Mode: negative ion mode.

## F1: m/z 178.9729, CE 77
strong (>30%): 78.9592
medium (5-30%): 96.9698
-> Best ion formula, uncertain: C2H5NaO6P-. This ion alone may not settle the call. Confidence 0.69. The spectrum may be mixed. tR 12.5 min.
Annotated peaks: 96.9698 H2O4P- (loss of C2H3NaO2) | 78.9592 O3P- (loss of C2H5NaO3)

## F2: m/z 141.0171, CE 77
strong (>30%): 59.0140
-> Best ion formula, uncertain: C4H6NaO4-. This ion alone may not settle the call. Confidence 0.72. tR 12.5 min.
Annotated peaks: 59.0140 C2H3O2- (loss of C2H3NaO2)

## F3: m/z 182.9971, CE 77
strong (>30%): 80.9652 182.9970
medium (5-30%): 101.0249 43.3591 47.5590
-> The ion is C4H7O6S-. Confidence 0.99. tR 12.5 min.
Annotated peaks: 182.9970 C4H7O6S- (precursor) | 101.0249 C4H5O3- (loss of H2O3S) | 80.9652 HO3S- (loss of C4H6O3)

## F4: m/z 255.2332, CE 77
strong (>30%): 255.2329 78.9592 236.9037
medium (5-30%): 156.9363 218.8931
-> Best ion formula, uncertain: C16H31O2-. May be an in-source fragment. Some main peaks are unassigned, so the spectrum may be mixed. tR 12.5 min.

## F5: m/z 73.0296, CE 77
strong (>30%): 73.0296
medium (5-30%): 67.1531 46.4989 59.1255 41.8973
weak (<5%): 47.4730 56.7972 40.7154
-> The ion is C3H5O2-. This scan alone may not settle the call. tR 12.5 min.

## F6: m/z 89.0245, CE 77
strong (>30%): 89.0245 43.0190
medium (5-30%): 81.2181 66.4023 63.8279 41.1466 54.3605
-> The ion is C3H5O3-. This scan alone may not settle the call. tR 12.5 min.

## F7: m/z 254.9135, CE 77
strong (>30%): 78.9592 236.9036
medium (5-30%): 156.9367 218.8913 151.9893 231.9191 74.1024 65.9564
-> Reads as inorganic or metal-containing ion. Confidence 0.80. The spectrum may be mixed. tR 12.5 min.

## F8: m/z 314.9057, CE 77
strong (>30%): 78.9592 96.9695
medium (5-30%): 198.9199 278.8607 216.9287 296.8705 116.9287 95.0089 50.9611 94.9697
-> Reads as inorganic or metal-containing ion. Confidence 0.80. tR 12.5 min.

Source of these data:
Source: Escherichia coli
Acquired on: Thermo Orbitrap Exploris 240
This injection: dose: 4x MIC; time: 2 h; strain: clinical isolate; material: bacterial cell pellet
Dataset: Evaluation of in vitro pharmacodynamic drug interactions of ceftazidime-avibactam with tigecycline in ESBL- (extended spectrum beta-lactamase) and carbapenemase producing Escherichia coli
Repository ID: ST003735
